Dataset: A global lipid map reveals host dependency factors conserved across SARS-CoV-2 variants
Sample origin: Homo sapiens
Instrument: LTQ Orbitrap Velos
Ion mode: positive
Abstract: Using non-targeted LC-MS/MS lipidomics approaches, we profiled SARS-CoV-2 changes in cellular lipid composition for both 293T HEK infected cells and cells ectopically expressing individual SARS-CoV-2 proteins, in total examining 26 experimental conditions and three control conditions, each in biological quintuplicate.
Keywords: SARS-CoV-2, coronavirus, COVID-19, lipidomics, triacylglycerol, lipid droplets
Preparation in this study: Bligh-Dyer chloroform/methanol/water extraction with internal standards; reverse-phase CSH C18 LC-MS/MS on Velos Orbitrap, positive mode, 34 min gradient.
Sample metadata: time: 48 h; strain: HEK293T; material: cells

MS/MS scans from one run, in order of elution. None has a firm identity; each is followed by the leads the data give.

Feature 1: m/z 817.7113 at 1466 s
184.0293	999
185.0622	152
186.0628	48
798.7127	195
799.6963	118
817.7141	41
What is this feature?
Tentative composition C47H96N2O6P+. The selected precursor is its M+2 isotope peak.

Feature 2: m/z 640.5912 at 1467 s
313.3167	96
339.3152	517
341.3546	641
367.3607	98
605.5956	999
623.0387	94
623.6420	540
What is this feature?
Tentative composition C39H78NO5+. This scan alone may not settle the call. Some main peaks are unassigned, so the spectrum may be mixed.

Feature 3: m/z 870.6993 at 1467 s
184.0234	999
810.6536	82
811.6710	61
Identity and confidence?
Tentative composition C50H97NO8P+. This scan alone may not settle the call.

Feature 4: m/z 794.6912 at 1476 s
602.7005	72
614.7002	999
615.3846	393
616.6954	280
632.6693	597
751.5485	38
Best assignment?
Tentative composition C48H92NO7+. This scan alone may not settle the call. Some main peaks are unassigned, so the spectrum may be mixed.

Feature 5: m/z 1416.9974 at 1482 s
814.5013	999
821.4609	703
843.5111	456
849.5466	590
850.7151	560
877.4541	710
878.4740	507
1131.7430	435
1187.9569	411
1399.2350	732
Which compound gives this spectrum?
Tentative composition C77H144NO17P2+. This scan alone may not settle the call.

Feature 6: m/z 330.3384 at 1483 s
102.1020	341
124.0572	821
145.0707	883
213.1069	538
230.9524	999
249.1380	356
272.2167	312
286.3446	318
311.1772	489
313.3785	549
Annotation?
The ion is C20H44NO2+. Some main peaks are unassigned, so the spectrum may be mixed.

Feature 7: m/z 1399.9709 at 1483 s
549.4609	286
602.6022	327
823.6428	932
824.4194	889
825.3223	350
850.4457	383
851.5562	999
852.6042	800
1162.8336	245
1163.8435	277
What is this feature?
Tentative composition C77H141O17P2+. This ion alone may not settle the call. Some main peaks are unassigned, so the spectrum may be mixed.

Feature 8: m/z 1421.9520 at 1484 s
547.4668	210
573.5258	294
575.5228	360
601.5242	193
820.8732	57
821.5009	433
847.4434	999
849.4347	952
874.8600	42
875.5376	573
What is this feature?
Tentative composition C77H140NaO17P2+. This ion alone may not settle the call. Some main peaks are unassigned, so the spectrum may be mixed.
